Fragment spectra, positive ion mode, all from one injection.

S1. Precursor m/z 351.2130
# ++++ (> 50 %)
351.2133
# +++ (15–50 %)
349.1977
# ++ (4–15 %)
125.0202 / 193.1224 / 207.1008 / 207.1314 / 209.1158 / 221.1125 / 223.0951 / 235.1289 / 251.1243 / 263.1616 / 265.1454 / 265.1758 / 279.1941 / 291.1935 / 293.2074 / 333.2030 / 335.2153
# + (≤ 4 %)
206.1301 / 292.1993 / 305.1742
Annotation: Precursor loses H2O to 333.2030. Formula candidates: C15H31N2O7+ 0.34. Elutes at 4.9 min.

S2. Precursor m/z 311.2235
# ++++ (> 50 %)
275.2003 [C18H27O2+ (loss of 2 H2O)] / 293.2099 [C18H29O3+ (loss of H2O)] / 309.2050 / 311.2191 [precursor]
# +++ (15–50 %)
81.0323 / 81.0697 [C6H9+] / 95.0491 [C6H7O+] / 95.0856 [C7H11+] / 123.1193 / 135.1167 [C10H15+] / 137.0947 / 141.0892 / 149.0953 [C10H13O+] / 169.1211 [C10H17O2+] / 221.1496 / 235.1685 [C15H23O2+ (loss of C3H8O2)] / 276.2006 / 294.2188 [C18H30O3+•] / 295.2230
# ++ (4–15 %)
85.0643 [C5H9O+] / 99.0801 [C6H11O+] / 151.1134
Annotation: Tentative composition C18H31O4+. This scan alone may not settle the call. Elutes at 4.9 min.

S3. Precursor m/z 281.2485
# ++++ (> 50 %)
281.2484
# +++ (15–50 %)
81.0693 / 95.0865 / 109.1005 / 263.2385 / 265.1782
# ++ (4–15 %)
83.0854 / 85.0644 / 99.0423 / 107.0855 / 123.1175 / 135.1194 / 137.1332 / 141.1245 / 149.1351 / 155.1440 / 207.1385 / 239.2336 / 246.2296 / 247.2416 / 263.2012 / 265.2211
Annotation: The ion is C18H33O2+. This scan alone may not settle the call. Elutes at 5.0 min.

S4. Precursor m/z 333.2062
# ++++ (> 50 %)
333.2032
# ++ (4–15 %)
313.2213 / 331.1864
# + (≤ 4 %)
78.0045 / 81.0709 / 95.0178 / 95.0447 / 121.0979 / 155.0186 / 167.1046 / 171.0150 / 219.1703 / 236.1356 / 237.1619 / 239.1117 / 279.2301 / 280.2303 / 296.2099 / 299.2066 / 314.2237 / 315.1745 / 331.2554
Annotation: Tentative composition C20H29O4+. Elutes at 5.0 min.

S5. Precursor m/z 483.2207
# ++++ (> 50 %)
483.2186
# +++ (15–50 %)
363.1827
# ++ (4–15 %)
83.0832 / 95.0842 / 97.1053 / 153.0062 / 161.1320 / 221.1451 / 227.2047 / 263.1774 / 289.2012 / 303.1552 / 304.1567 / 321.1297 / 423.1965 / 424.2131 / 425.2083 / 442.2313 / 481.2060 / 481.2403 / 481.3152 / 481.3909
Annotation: Precursor loses C6H12O6 to 303.1552. Small ions: 161.1320 C12H17+. Elutes at 5.0 min.

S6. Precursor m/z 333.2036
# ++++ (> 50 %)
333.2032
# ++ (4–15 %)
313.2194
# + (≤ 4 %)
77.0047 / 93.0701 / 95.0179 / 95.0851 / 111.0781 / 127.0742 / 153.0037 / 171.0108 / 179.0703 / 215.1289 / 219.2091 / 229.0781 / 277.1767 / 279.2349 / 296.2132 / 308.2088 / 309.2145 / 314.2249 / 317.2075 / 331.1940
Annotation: Small ions: 95.0851 C7H11+, 93.0701 C7H9+. Elutes at 5.0 min.

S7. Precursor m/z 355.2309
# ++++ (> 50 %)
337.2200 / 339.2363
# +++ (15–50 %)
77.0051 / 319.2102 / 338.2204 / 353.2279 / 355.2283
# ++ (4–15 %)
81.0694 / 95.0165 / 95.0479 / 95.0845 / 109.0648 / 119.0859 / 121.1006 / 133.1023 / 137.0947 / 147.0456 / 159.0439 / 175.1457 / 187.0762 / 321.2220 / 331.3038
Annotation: Precursor loses H2O to 337.2200, 2 H2O to 319.2102. Formula candidates: C16H35O8+ 0.73; C20H35O3S+ 0.25. The first would be C16H34O8 as [M+H]+. Under C16H35O8+: fragment formulas: 337.2200 C16H33O7+, 319.2102 C16H31O6+, 121.1006 C9H13+, 119.0859 C9H11+, 109.0648 C7H9O+, 95.0845 C7H11+, 95.0479 C6H7O+, 81.0694 C6H9+. Elutes at 5.0 min.

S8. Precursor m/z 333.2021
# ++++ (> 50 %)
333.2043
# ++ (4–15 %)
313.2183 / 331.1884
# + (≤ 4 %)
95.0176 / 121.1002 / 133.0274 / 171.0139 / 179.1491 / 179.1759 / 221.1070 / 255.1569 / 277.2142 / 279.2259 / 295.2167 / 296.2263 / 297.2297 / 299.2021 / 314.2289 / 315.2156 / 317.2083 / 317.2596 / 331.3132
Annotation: Tentative composition C18H30NaO4+. This ion alone may not settle the call. Elutes at 5.0 min.

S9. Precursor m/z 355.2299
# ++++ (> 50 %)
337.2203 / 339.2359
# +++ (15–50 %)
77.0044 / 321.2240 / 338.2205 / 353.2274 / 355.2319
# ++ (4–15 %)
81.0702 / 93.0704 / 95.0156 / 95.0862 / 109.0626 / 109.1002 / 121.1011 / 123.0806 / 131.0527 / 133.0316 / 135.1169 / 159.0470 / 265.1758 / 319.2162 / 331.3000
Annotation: Precursor loses H2O to 337.2203. Small ions: 135.1169 C10H15+, 123.0806 C8H11O+, 121.1011 C9H13+, 109.1002 C8H13+, 95.0862 C7H11+, 93.0704 C7H9+, 81.0702 C6H9+. Formula candidates: C20H35O3S+ 0.42. Elutes at 5.0 min.

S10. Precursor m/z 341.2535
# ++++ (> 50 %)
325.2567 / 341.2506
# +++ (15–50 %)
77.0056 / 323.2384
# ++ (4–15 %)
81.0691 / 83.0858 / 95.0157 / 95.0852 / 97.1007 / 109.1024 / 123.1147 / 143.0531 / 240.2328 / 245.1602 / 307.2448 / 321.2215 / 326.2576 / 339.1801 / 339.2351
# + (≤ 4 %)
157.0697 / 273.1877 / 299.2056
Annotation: Tentative composition C20H37O2S+. Elutes at 5.0 min.

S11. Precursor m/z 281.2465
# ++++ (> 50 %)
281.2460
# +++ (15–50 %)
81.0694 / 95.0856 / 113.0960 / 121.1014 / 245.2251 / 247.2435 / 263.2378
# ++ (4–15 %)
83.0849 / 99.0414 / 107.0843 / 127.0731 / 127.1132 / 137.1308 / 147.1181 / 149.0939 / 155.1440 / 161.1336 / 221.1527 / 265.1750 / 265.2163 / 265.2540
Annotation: The ion is C18H33O2+. Elutes at 5.0 min.

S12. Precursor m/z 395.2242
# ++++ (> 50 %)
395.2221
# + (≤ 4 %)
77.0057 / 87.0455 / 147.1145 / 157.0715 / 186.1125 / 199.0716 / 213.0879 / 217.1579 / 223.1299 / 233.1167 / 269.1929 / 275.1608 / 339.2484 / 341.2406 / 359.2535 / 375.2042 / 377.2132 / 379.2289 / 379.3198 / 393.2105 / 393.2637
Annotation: Precursor loses H2O to 377.2132. Elutes at 5.0 min.

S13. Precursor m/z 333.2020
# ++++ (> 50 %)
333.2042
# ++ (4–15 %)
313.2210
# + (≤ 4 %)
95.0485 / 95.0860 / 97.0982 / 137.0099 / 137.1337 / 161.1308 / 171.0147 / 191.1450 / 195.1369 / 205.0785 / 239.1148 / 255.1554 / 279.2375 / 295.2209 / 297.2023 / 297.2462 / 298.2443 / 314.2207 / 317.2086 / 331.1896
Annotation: Tentative composition C18H30NaO4+. This ion alone may not settle the call. Elutes at 5.0 min.

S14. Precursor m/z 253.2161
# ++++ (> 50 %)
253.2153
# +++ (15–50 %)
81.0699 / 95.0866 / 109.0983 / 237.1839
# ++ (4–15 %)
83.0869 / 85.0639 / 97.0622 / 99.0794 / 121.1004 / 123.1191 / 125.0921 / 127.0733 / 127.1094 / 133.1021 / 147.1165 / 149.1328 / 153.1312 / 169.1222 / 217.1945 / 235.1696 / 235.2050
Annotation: The ion is C16H29O2+. Elutes at 5.0 min.

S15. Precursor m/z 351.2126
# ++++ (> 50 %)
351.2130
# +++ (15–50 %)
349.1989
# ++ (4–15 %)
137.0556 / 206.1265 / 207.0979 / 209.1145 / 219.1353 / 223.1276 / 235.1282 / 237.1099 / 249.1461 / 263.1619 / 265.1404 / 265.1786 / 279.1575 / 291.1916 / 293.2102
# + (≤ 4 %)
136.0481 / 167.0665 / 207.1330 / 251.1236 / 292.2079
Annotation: Precursor loses C2H4O2 to 291.1916. Elutes at 5.0 min.

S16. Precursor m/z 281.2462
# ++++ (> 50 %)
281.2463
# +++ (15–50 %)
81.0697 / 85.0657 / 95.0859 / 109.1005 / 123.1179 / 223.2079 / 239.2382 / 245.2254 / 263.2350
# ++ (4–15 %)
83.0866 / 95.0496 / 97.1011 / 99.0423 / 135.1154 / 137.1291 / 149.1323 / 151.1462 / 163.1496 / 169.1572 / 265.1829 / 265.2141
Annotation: Tentative composition C18H33O2+. Elutes at 5.0 min.

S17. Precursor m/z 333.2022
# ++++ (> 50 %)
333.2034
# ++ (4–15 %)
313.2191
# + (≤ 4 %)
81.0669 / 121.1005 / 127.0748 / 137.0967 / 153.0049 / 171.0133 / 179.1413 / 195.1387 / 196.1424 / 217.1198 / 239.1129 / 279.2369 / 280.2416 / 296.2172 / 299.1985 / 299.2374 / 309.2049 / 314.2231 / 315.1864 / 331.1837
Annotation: Tentative composition C18H30NaO4+. This ion alone may not settle the call. Elutes at 5.0 min.

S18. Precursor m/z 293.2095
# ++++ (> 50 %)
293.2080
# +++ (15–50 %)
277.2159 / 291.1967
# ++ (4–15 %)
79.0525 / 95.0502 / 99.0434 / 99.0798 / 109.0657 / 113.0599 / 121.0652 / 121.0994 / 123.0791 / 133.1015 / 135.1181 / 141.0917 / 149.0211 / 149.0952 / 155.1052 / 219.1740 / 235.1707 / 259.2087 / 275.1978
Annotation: Precursor loses H2O to 275.1978. Small ions: 141.0917 C8H13O2+, 133.1015 C10H13+, 113.0599 C6H9O2+. Elutes at 5.0 min.

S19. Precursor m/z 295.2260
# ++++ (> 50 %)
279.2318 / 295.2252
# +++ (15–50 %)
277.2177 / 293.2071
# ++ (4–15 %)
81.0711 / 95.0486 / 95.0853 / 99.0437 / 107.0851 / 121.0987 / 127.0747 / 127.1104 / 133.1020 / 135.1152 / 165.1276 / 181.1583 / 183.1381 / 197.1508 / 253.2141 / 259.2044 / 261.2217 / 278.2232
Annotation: The ion is C18H31O3+. Elutes at 5.0 min.

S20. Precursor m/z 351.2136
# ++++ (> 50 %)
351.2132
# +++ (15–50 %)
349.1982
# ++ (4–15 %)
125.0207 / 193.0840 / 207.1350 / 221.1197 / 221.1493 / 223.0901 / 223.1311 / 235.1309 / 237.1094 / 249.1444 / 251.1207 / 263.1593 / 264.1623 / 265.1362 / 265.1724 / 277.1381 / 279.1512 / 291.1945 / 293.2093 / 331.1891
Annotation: Tentative composition C18H32NaO5+. Elutes at 5.0 min.

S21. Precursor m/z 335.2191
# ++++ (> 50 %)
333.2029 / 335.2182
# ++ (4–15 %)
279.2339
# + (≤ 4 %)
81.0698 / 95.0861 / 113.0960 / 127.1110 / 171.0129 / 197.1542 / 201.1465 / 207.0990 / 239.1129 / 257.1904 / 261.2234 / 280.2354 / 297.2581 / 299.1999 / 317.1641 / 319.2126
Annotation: Formula candidates: C15H31N2O6+ 0.10. Elutes at 5.0 min.

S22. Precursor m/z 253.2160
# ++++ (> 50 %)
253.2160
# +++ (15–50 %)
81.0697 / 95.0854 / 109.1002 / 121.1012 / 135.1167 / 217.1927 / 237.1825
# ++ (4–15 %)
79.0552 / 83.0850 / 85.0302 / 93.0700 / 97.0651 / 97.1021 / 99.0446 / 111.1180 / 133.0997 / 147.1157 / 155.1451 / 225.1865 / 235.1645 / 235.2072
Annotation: The ion is C16H29O2+. This scan alone may not settle the call. Elutes at 5.0 min.

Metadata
Mass spectrometer: maXis
Study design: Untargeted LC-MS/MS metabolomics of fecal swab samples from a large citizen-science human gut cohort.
Run type: blank
Title: AmericanGut3K dataset
Repository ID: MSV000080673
